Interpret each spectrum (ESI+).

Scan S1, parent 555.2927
57.0706 <8> "C4H9+"; 69.0703 <5> "C5H9+"; 71.0860 <7> "C5H11+"; 83.0858 <7> "C6H11+"; 85.1015 <8> "C6H13+"; 95.0858 <12> "C7H11+"; 98.9844 <7> "H4O4P+"; 109.1015 <5> "C8H13+"; 155.0100 <100> "C3H8O5P+"; 239.2362 <5> "C16H31O+"; 242.7907 <5>; 313.2726 <65> "C19H37O3+"; 317.0630 <9> "C9H18O10P+"; 337.2490 <6> "C17H38O4P+"; 337.2852 <14> "C18H42O3P+"; 337.3469 <5> "C23H45O+"; 393.2405 <8> "C19H38O6P+"; 401.2932 <5>; 402.0038 <5>; 427.6888 <8>
Call: Likely the lipid LPI 16:0 (C25H49O12P, [M+H-H2O]+). It comes off at 6.8 min.

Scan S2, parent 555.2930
57.0704 <8> "C4H9+"; 71.0862 <8> "C5H11+"; 83.0858 <5> "C6H11+"; 85.1016 <5> "C6H13+"; 95.0855 <10> "C7H11+"; 98.9844 <7> "H4O4P+"; 109.1011 <5> "C8H13+"; 155.0101 <100> "C3H8O5P+"; 193.1578 <5>; 239.2368 <13> "C16H31O+"; 313.2729 <83> "C19H37O3+"; 337.2763 <11>; 337.3109 <5> "C22H41O2+"; 393.2388 <5> "C19H38O6P+"; 427.6969 <9>; 474.4627 <5>
Call: Likely the lipid LPI 16:0 (C25H49O12P, [M+H-H2O]+). It comes off at 6.8 min.

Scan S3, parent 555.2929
57.0707 <9> "C4H9+"; 69.0923 <5>; 71.0863 <13> "C5H11+"; 80.9637 <5>; 83.0863 <10> "C6H11+"; 85.1020 <6> "C6H13+"; 95.0862 <13> "C7H11+"; 98.9846 <11> "H4O4P+"; 109.1017 <6> "C8H13+"; 155.0101 <100> "C3H8O5P+"; 239.2368 <18> "C16H31O+"; 272.7933 <7>; 313.2730 <77> "C19H37O3+"; 337.2624 <9>; 337.2973 <13>; 337.3463 <9> "C23H45O+"
Call: A weak lead: LPI 16:0, C25H49O12P, [M+H-H2O]+. It comes off at 6.9 min.

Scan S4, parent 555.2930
57.0705 <11> "C4H9+"; 71.0862 <8> "C5H11+"; 81.0704 <8> "C6H9+"; 83.0859 <5> "C6H11+"; 95.0859 <9> "C7H11+"; 98.9846 <10> "H4O4P+"; 109.0280 <4> "C6H5O2+"; 109.1011 <9> "C8H13+"; 137.1318 <4> "C10H17+"; 155.0101 <100> "C3H8O5P+"; 239.2365 <11> "C16H31O+"; 272.8156 <5>; 313.2732 <71> "C19H37O3+"; 317.0630 <7> "C9H18O10P+"; 337.2931 <11>; 401.2859 <5>; 427.7045 <5>
Call: Likely the lipid LPI 16:0 (C25H49O12P, [M+H-H2O]+). It comes off at 6.8 min.

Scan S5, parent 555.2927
57.0705 <10> "C4H9+"; 71.0861 <7> "C5H11+"; 81.0705 <5> "C6H9+"; 83.0860 <6> "C6H11+"; 85.1016 <7> "C6H13+"; 95.0859 <15> "C7H11+"; 98.9845 <8> "H4O4P+"; 109.0285 <5> "C6H5O2+"; 109.1016 <7> "C8H13+"; 123.1164 <5> "C9H15+"; 155.0101 <100> "C3H8O5P+"; 193.8751 <5>; 239.2363 <12> "C16H31O+"; 265.3252 <4>; 288.0211 <4>; 313.2729 <68> "C19H37O3+"; 317.0638 <9> "C9H18O10P+"; 337.2822 <8>; 393.2383 <5>; 401.2898 <4> "C22H41O6+"; 427.6739 <6>
Call: Likely the lipid LPI 16:0 (C25H49O12P, [M+H-H2O]+). It comes off at 6.9 min.

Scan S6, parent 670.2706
73.0291 <13> "C3H5O2+"; 85.0288 <4> "C4H5O2+"; 97.0291 <6> "C5H5O2+"; 115.0392 <6> "C5H7O3+"; 131.0497 <5> "C9H7O+"; 133.0500 <5> "C5H9O4+"; 137.0596 <59> "C8H9O2+"; 145.0495 <6> "C6H9O4+"; 163.0750 <9> "C10H11O2+"; 252.1849 <5>; 291.1017 <11> "C19H15O3+"; 305.1220 <4> "C13H21O8+"; 323.1263 <22>; 337.1295 <9> "C17H21O7+"; 337.1705 <14>; 341.1375 <100> "C20H21O5+"; 341.1759 <7> "C21H25O4+"; 355.1585 <5> "C14H27O10+"; 357.2858 <4>; 359.1478 <95> "C20H23O6+"; 586.3660 <5>
Call: Tentatively Matairesinol 4'-[apiosyl-(1->2)-glucoside], COc1cc(CC2C(=O)OCC2Cc2ccc(OC3OC(CO)C(O)C(O)C3OC3OCC(O)(CO)C3O)c(OC)c2)ccc1O or a related isomer (C31H40O15, [M+NH4]+). Likely class: Lignan glycosides. It comes off at 4.8 min.

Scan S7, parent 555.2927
57.0707 <10> "C4H9+"; 71.0863 <10> "C5H11+"; 81.0347 <4>; 81.0706 <7> "C6H9+"; 83.0862 <8> "C6H11+"; 85.1019 <9> "C6H13+"; 95.0860 <9> "C7H11+"; 98.9847 <8> "H4O4P+"; 109.1016 <5> "C8H13+"; 155.0100 <100> "C3H8O5P+"; 239.2370 <13> "C16H31O+"; 313.2728 <66> "C19H37O3+"; 317.0629 <7> "C9H18O10P+"; 337.2748 <5> "C21H37O3+"; 337.3121 <8> "C22H41O2+"; 337.3827 <5>; 393.2399 <6> "C19H38O6P+"; 401.2904 <6> "C22H41O6+"; 427.7326 <6>; 427.7935 <5>
Call: Likely the lipid LPI 16:0 (C25H49O12P, [M+H-H2O]+). It comes off at 6.8 min.

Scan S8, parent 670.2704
74.0442 <7>; 85.0289 <7> "C4H5O2+"; 97.0291 <6> "C5H5O2+"; 115.0391 <12> "C5H7O3+"; 137.0598 <55> "C8H9O2+"; 153.9454 <6>; 158.8235 <6>; 163.0752 <12> "C10H11O2+"; 182.2097 <6>; 191.9967 <7>; 230.2547 <7>; 291.0989 <7>; 310.2399 <6>; 323.1268 <22> "C20H19O4+"; 328.3784 <7>; 330.0057 <7>; 337.1243 <7> "C24H17O2+"; 337.1641 <19> "C18H25O6+"; 337.2014 <12> "C19H29O5+"; 341.1375 <100> "C20H21O5+"; 359.1476 <85> "C20H23O6+"; 448.5278 <7>; 487.8061 <7>
Call: Tentatively Matairesinol 4'-[apiosyl-(1->2)-glucoside], COc1cc(CC2C(=O)OCC2Cc2ccc(OC3OC(CO)C(O)C(O)C3OC3OCC(O)(CO)C3O)c(OC)c2)ccc1O or a related isomer (C31H40O15, [M+NH4]+). Likely class: Lignan glycosides. It comes off at 4.8 min.

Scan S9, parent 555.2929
57.0706 <9> "C4H9+"; 71.0861 <7> "C5H11+"; 81.0704 <8> "C6H9+"; 85.1017 <8> "C6H13+"; 95.0861 <7> "C7H11+"; 98.9844 <9> "H4O4P+"; 109.0292 <5> "C6H5O2+"; 123.1167 <5> "C9H15+"; 155.0101 <100> "C3H8O5P+"; 239.2371 <12> "C16H31O+"; 313.2729 <67> "C19H37O3+"; 317.0620 <13> "C9H18O10P+"; 337.2504 <10> "C17H38O4P+"; 337.2874 <11> "C18H42O3P+"; 393.2396 <7> "C19H38O6P+"; 401.2882 <6> "C22H41O6+"; 427.6988 <5>
Call: Likely the lipid LPI 16:0 (C25H49O12P, [M+H-H2O]+). It comes off at 6.9 min.

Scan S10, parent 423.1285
137.0596 <11> "C8H9O2+"; 153.0541 <7> "C8H9O3+"; 155.0698 <13> "C8H11O3+"; 165.0543 <16> "C9H9O3+"; 180.0775 <12> "C10H12O3+•"; 181.0491 <86> "C9H9O4+"; 193.0491 <14> "C10H9O4+"; 197.0443 <40> "C9H9O5+"; 197.0802 <11> "C10H13O4+"; 207.0648 <17> "C11H11O4+"; 208.0726 <100> "C11H12O4+•"; 225.0755 <34> "C11H13O5+"; 226.0832 <66> "C11H14O5+•"; 241.0693 <5>; 337.1886 <6>; 337.2267 <12>
Call: Tentatively COc1cc(C(=O)C(CO)Oc2c(OC)cc(C(=O)O)cc2OC)cc(OC)c1O or a related isomer (C20H22O10, [M+H]+). It comes off at 5.1 min.
Ranked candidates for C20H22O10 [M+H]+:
  COc1cc(C(=O)C(CO)Oc2c(OC)cc(C(=O)O)cc2OC)cc(OC)c1O (0.46)
  something else (0.54)

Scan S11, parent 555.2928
57.0706 <11> "C4H9+"; 67.0358 <4>; 71.0862 <8> "C5H11+"; 81.0703 <8> "C6H9+"; 85.1014 <9> "C6H13+"; 95.0858 <8> "C7H11+"; 97.1019 <5> "C7H13+"; 98.9845 <10> "H4O4P+"; 109.0285 <6> "C6H5O2+"; 109.1017 <4> "C8H13+"; 123.1171 <4> "C9H15+"; 155.0101 <100> "C3H8O5P+"; 239.2379 <8> "C16H31O+"; 313.2726 <69> "C19H37O3+"; 313.3055 <6>; 317.0614 <9>
Call: Likely the lipid LPI 16:0 (C25H49O12P, [M+H-H2O]+). It comes off at 6.9 min.

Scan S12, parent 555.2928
57.0706 <12> "C4H9+"; 71.0862 <11> "C5H11+"; 83.0859 <7> "C6H11+"; 85.1015 <8> "C6H13+"; 95.0858 <12> "C7H11+"; 98.9843 <9> "H4O4P+"; 109.1013 <5> "C8H13+"; 123.1165 <4> "C9H15+"; 155.0101 <100> "C3H8O5P+"; 239.2361 <10> "C16H31O+"; 272.7381 <4>; 313.2733 <70> "C19H37O3+"; 317.0624 <9> "C9H18O10P+"; 337.1850 <5> "C15H29O8+"; 337.2226 <11> "C16H33O7+"; 337.2809 <6>; 393.2393 <6> "C19H38O6P+"; 401.2897 <7> "C22H41O6+"; 473.9732 <4>
Call: Likely the lipid LPI 16:0 (C25H49O12P, [M+H-H2O]+). It comes off at 6.9 min.

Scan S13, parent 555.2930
57.0706 <7> "C4H9+"; 71.0861 <9> "C5H11+"; 81.0702 <7> "C6H9+"; 85.1018 <5> "C6H13+"; 95.0857 <9> "C7H11+"; 97.1012 <4> "C7H13+"; 98.9846 <9> "H4O4P+"; 109.1012 <5> "C8H13+"; 130.0683 <5>; 155.0100 <100> "C3H8O5P+"; 239.2365 <12> "C16H31O+"; 313.2728 <76> "C19H37O3+"; 317.0636 <8> "C9H18O10P+"; 337.2299 <9>; 393.2390 <9> "C19H38O6P+"; 411.0238 <4>
Call: Likely the lipid LPI 16:0 (C25H49O12P, [M+H-H2O]+). It comes off at 6.8 min.

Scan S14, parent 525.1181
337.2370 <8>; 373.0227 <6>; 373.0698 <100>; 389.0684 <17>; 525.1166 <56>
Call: Ranked ion formulas (unconfirmed): C22H25N2O11S+ (58% of fragment height). It comes off at 5.4 min.

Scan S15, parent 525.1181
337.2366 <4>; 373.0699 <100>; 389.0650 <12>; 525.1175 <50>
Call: Ranked ion formulas (unconfirmed): C30H21O9+ (53% of fragment height). It comes off at 5.3 min.

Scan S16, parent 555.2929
57.0707 <9> "C4H9+"; 71.0863 <9> "C5H11+"; 83.0861 <5> "C6H11+"; 95.0861 <8> "C7H11+"; 97.1018 <5> "C7H13+"; 98.9847 <9> "H4O4P+"; 109.1013 <6> "C8H13+"; 134.8884 <4>; 155.0101 <100> "C3H8O5P+"; 239.2371 <11> "C16H31O+"; 272.7910 <5>; 289.1446 <4> "C17H21O4+"; 313.2732 <74> "C19H37O3+"; 317.0638 <7> "C9H18O10P+"; 337.2285 <5>; 337.2675 <12>; 393.2421 <5> "C19H38O6P+"; 544.3835 <4>
Call: Likely the lipid LPI 16:0 (C25H49O12P, [M+H-H2O]+). It comes off at 6.9 min.

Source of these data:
Organism or sample type: Strelitzia
MS platform: Orbitrap Fusion
Sample: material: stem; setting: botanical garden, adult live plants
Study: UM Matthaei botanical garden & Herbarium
Keywords: Plant peptides
Repository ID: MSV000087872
